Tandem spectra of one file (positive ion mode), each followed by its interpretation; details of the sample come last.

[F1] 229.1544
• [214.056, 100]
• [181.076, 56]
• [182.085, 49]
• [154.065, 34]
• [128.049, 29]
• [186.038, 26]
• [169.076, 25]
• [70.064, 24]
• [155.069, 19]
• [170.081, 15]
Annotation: Precursor loses C3H9N to 170.081. Formula: undetermined. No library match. RT = 9.7 min

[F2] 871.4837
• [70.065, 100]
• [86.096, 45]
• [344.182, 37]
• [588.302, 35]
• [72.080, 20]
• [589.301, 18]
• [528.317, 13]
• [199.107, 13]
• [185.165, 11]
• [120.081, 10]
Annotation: Fragments with one fitting formula: 120.081 C8H10N+, 86.096 C5H12N+, 72.080 C4H10N+, 70.065 C4H8N+. Possible markers: 86.096 (leucine or isoleucine immonium), 70.065 (proline immonium). Formula: undetermined. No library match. RT = 9.7 min

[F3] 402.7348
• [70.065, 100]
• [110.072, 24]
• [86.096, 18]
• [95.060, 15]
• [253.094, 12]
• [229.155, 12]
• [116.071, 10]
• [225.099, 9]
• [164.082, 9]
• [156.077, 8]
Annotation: Fragments with one fitting formula: 116.071 C5H10NO2+, 95.060 C5H7N2+, 86.096 C5H12N+, 70.065 C4H8N+. Possible markers: 86.096 (leucine or isoleucine immonium), 70.065 (proline immonium). Formula: undetermined. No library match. RT = 9.7 min

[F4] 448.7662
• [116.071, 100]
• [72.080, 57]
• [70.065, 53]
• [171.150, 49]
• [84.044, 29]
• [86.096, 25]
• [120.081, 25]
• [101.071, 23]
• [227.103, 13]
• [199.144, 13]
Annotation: Fragments with one fitting formula: 171.150 C9H19N2O+, 120.081 C8H10N+, 116.071 C5H10NO2+, 101.071 C4H9N2O+, 86.096 C5H12N+, 84.044 C4H6NO+, 72.080 C4H10N+, 70.065 C4H8N+. Possible markers: 120.081 (phenylalanine immonium), 86.096 (leucine or isoleucine immonium), 84.044 (glutamate or glutamine fragment). Formula: undetermined. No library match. RT = 9.7 min

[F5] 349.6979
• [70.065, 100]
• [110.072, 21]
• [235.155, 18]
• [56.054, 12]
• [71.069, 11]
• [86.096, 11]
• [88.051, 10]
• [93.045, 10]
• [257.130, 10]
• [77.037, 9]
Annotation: Fragments with one fitting formula: 93.045 C5H5N2+, 70.065 C4H8N+. Possible markers: 70.065 (proline immonium). Formula: undetermined. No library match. RT = 9.7 min

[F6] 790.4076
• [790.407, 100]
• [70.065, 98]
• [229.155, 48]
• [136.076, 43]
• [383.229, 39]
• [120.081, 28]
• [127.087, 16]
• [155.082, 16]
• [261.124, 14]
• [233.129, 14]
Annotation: Fragments with one fitting formula: 155.082 C7H11N2O2+, 136.076 C8H10NO+, 127.087 C6H11N2O+, 120.081 C8H10N+, 70.065 C4H8N+. Possible markers: 136.076 (tyrosine immonium), 120.081 (phenylalanine immonium), 70.065 (proline immonium). Formula: undetermined. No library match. RT = 9.7 min

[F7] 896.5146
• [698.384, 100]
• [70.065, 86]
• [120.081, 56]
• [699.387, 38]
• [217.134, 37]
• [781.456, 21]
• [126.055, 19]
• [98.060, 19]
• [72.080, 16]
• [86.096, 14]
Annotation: Fragments with one fitting formula: 126.055 C6H8NO2+, 120.081 C8H10N+, 98.060 C5H8NO+, 86.096 C5H12N+, 72.080 C4H10N+, 70.065 C4H8N+. Possible markers: 120.081 (phenylalanine immonium), 70.065 (proline immonium). Formula: undetermined. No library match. RT = 9.7 min

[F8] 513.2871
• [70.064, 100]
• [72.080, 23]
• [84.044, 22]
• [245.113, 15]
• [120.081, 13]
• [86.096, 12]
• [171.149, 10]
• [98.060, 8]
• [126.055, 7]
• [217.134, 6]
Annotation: Fragments with one fitting formula: 171.149 C9H19N2O+, 120.081 C8H10N+, 86.096 C5H12N+, 84.044 C4H6NO+, 72.080 C4H10N+, 70.064 C4H8N+. Possible markers: 84.044 (glutamate or glutamine fragment), 70.064 (proline immonium). Tentative formulas, best first: C19H41N6O10+ (93% of fragment height). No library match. RT = 9.7 min

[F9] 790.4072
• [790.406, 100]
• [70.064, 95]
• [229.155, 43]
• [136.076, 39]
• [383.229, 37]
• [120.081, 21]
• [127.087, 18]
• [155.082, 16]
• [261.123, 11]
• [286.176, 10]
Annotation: Fragments with one fitting formula: 155.082 C7H11N2O2+, 136.076 C8H10NO+, 127.087 C6H11N2O+, 120.081 C8H10N+, 70.064 C4H8N+. Possible markers: 136.076 (tyrosine immonium), 120.081 (phenylalanine immonium), 70.064 (proline immonium). Formula: undetermined. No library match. RT = 9.7 min

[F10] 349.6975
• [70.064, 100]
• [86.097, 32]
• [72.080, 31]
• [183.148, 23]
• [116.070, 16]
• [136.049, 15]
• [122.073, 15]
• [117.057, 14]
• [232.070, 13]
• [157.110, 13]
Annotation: Fragments with one fitting formula: 116.070 C5H10NO2+, 86.097 C5H12N+. Possible markers: 86.097 (leucine or isoleucine immonium). Formula: undetermined. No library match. RT = 9.8 min

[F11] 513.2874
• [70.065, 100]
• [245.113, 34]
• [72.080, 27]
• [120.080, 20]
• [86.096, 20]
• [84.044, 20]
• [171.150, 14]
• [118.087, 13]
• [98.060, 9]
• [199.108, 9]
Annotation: Fragments with one fitting formula: 171.150 C9H19N2O+, 120.080 C8H10N+, 118.087 C5H12NO2+, 86.096 C5H12N+, 84.044 C4H6NO+, 72.080 C4H10N+, 70.065 C4H8N+. Possible markers: 120.080 (phenylalanine immonium), 86.096 (leucine or isoleucine immonium), 84.044 (glutamate or glutamine fragment). Formula: undetermined. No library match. RT = 9.8 min

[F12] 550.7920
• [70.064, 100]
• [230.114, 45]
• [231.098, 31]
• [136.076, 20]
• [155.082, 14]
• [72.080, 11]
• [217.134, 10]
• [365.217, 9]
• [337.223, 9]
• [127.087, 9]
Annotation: Fragments with one fitting formula: 155.082 C7H11N2O2+, 136.076 C8H10NO+, 127.087 C6H11N2O+, 72.080 C4H10N+, 70.064 C4H8N+. Possible markers: 136.076 (tyrosine immonium), 70.064 (proline immonium). Formula: undetermined. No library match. RT = 9.8 min

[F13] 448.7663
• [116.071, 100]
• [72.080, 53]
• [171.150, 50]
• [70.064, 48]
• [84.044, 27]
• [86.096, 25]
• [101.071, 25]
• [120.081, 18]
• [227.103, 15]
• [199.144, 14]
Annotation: Fragments with one fitting formula: 171.150 C9H19N2O+, 120.081 C8H10N+, 116.071 C5H10NO2+, 101.071 C4H9N2O+, 86.096 C5H12N+, 84.044 C4H6NO+, 72.080 C4H10N+, 70.064 C4H8N+. Possible markers: 120.081 (phenylalanine immonium), 86.096 (leucine or isoleucine immonium), 84.044 (glutamate or glutamine fragment). Formula: undetermined. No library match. RT = 9.8 min

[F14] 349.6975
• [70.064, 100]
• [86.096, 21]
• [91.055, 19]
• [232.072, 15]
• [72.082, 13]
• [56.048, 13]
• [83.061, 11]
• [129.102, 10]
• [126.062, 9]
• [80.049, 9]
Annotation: Fragments with one fitting formula: 91.055 C7H7+, 86.096 C5H12N+, 83.061 C4H7N2+, 80.049 C5H6N+, 72.082 C4H10N+. Possible markers: 91.055 (benzyl or tropylium), 86.096 (leucine or isoleucine immonium). Formula: undetermined. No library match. RT = 9.8 min

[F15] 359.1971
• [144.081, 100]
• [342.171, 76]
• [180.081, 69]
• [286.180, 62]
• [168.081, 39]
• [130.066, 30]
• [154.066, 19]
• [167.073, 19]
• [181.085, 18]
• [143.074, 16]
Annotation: C20H27N2O4+; most likely C20H26N2O4 as [M+H]+. No structure assigned. Estimated probability 0.85. RT = 9.8 min.
Assigned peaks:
- 342.171 C20H24NO4+ loss of NH3
- 286.180 C18H24NO2+ loss of C2H3NO2
- 180.081 C13H10N+
- 168.081 C12H10N+
- 167.073 C12H9N+•
- 154.066 C11H8N+
- 144.081 C10H10N+
- 130.066 C9H8N+
Possible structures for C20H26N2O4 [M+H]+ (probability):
- O=C(O)CCCCCCCC1NC(C(=O)O)Cc2c1[nH]c1ccccc21 (in silico) (15%)
- other (85%)

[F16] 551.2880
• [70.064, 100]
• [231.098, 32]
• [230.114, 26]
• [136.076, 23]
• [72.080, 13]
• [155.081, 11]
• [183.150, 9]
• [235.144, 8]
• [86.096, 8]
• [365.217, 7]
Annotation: Fragments with one fitting formula: 136.076 C8H10NO+, 86.096 C5H12N+, 72.080 C4H10N+. Possible markers: 136.076 (tyrosine immonium). Formula: undetermined. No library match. RT = 9.8 min

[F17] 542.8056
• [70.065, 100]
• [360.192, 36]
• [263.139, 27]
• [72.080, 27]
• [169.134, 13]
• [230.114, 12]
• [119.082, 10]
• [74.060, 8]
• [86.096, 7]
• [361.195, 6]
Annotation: Fragments with one fitting formula: 169.134 C9H17N2O+, 86.096 C5H12N+, 74.060 C3H8NO+, 72.080 C4H10N+, 70.065 C4H8N+. Possible markers: 70.065 (proline immonium). Formula: undetermined. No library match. RT = 9.8 min

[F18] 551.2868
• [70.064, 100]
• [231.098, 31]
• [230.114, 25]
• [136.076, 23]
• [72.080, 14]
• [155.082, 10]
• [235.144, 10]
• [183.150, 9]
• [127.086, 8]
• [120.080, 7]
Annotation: Fragments with one fitting formula: 155.082 C7H11N2O2+, 136.076 C8H10NO+, 120.080 C8H10N+, 70.064 C4H8N+. Possible markers: 136.076 (tyrosine immonium), 70.064 (proline immonium). Formula: undetermined. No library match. RT = 9.8 min

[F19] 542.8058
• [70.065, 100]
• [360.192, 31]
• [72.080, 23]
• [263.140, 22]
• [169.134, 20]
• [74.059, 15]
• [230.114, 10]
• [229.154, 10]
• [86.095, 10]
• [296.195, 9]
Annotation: Fragments with one fitting formula: 169.134 C9H17N2O+, 72.080 C4H10N+, 70.065 C4H8N+. Possible markers: 70.065 (proline immonium). Formula: undetermined. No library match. RT = 9.8 min

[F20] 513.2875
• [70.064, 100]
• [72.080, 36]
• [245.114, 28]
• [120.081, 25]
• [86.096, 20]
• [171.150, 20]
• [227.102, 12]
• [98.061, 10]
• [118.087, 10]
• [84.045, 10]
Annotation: Fragments with one fitting formula: 171.150 C9H19N2O+, 120.081 C8H10N+, 118.087 C5H12NO2+, 98.061 C5H8NO+, 86.096 C5H12N+, 84.045 C4H6NO+, 72.080 C4H10N+, 70.064 C4H8N+. Possible markers: 120.081 (phenylalanine immonium), 86.096 (leucine or isoleucine immonium), 70.064 (proline immonium). Tentative formulas, best first: C19H41N6O10+ (89% of fragment height). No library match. RT = 9.8 min

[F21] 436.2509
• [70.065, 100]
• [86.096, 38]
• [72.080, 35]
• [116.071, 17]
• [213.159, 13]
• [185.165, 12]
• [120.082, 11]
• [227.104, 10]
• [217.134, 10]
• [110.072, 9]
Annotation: Fragments with one fitting formula: 116.071 C5H10NO2+, 86.096 C5H12N+, 70.065 C4H8N+. Possible markers: 86.096 (leucine or isoleucine immonium), 70.065 (proline immonium). Formula: undetermined. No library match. RT = 9.8 min

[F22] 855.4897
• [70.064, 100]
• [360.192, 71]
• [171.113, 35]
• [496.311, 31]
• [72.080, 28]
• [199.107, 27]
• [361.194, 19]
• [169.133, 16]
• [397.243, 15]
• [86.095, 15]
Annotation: Fragments with one fitting formula: 72.080 C4H10N+, 70.064 C4H8N+. Possible markers: 70.064 (proline immonium). Formula: undetermined. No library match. RT = 9.8 min

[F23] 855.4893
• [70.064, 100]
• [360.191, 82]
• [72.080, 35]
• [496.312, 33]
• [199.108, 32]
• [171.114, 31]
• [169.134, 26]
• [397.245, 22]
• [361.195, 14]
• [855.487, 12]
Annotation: Fragments with one fitting formula: 169.134 C9H17N2O+, 72.080 C4H10N+, 70.064 C4H8N+. Possible markers: 70.064 (proline immonium). Formula: undetermined. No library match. RT = 9.8 min

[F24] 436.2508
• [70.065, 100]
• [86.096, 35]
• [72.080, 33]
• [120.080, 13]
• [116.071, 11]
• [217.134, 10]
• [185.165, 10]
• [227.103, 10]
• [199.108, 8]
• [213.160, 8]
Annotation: Fragments with one fitting formula: 120.080 C8H10N+, 116.071 C5H10NO2+, 86.096 C5H12N+, 72.080 C4H10N+, 70.065 C4H8N+. Possible markers: 86.096 (leucine or isoleucine immonium), 70.065 (proline immonium). Formula: undetermined. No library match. RT = 9.8 min

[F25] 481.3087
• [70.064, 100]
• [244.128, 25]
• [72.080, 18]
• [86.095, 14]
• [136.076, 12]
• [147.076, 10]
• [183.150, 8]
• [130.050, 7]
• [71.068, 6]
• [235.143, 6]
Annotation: Fragments with one fitting formula: 147.076 C5H11N2O3+, 136.076 C8H10NO+, 130.050 C5H8NO3+, 70.064 C4H8N+. Possible markers: 70.064 (proline immonium). Formula: undetermined. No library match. RT = 9.8 min

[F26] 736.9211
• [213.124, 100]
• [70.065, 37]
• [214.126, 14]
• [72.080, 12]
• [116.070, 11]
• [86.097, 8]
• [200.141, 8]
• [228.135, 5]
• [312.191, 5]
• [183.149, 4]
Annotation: Fragments with one fitting formula: 116.070 C5H10NO2+, 86.097 C5H12N+, 70.065 C4H8N+. Possible markers: 70.065 (proline immonium). Formula: undetermined. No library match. RT = 9.8 min

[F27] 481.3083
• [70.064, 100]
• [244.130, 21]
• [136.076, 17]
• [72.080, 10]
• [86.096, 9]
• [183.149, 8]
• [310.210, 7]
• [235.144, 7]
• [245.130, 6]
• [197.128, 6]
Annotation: Fragments with one fitting formula: 136.076 C8H10NO+, 86.096 C5H12N+, 70.064 C4H8N+. Possible markers: 136.076 (tyrosine immonium), 70.064 (proline immonium). Formula: undetermined. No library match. RT = 9.8 min

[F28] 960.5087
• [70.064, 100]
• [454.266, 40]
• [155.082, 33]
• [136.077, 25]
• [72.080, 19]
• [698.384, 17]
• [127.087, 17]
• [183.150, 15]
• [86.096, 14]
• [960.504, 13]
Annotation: Fragments with one fitting formula: 155.082 C7H11N2O2+, 136.077 C8H10NO+, 127.087 C6H11N2O+, 86.096 C5H12N+, 72.080 C4H10N+, 70.064 C4H8N+. Possible markers: 136.077 (tyrosine immonium), 70.064 (proline immonium). Formula: undetermined. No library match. RT = 9.8 min

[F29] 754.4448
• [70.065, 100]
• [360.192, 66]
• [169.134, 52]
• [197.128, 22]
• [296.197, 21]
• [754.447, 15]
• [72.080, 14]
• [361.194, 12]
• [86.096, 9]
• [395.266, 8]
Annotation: Fragments with one fitting formula: 169.134 C9H17N2O+, 86.096 C5H12N+, 72.080 C4H10N+, 70.065 C4H8N+. Possible markers: 70.065 (proline immonium). Formula: undetermined. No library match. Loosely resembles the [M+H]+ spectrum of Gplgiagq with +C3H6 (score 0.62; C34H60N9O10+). RT = 9.8 min

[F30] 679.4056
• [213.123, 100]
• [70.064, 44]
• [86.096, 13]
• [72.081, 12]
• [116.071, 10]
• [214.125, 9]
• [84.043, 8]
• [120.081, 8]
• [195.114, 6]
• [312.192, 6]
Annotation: Fragments with one fitting formula: 120.081 C8H10N+, 116.071 C5H10NO2+, 86.096 C5H12N+, 72.081 C4H10N+, 70.064 C4H8N+. Possible markers: 70.064 (proline immonium). Formula: undetermined. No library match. RT = 9.8 min

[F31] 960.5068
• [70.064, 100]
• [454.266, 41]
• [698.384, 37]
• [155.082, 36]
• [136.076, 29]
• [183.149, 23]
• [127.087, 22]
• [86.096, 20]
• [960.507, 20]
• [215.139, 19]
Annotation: Fragments with one fitting formula: 136.076 C8H10NO+, 127.087 C6H11N2O+, 86.096 C5H12N+. Possible markers: 136.076 (tyrosine immonium), 86.096 (leucine or isoleucine immonium). Formula: undetermined. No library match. RT = 9.9 min

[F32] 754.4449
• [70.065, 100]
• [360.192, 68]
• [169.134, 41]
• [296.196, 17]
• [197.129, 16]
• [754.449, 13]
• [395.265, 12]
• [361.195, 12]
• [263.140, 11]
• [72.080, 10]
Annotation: Fragments with one fitting formula: 169.134 C9H17N2O+, 70.065 C4H8N+. Possible markers: 70.065 (proline immonium). Formula: undetermined. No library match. RT = 9.9 min

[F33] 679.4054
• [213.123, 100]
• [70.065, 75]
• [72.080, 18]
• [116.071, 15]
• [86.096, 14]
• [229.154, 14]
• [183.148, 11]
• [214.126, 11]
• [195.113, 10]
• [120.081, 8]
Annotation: Fragments with one fitting formula: 120.081 C8H10N+, 116.071 C5H10NO2+, 86.096 C5H12N+, 70.065 C4H8N+. Possible markers: 70.065 (proline immonium). Formula: undetermined. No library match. RT = 9.9 min

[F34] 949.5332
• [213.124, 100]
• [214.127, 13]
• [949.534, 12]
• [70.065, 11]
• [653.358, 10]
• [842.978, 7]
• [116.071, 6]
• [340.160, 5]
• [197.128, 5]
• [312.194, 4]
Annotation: Fragments with one fitting formula: 116.071 C5H10NO2+, 70.065 C4H8N+. Formula: undetermined. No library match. RT = 9.9 min

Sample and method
Species: Pseudomonas aeruginosa
Instrument: timsTOF Pro
Extract: methanol
Method: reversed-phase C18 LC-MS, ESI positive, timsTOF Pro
Strain: isolate CH2860
Time: grown to OD600 about 2
Material: bacterial cell pellet
Medium: LB medium
Study: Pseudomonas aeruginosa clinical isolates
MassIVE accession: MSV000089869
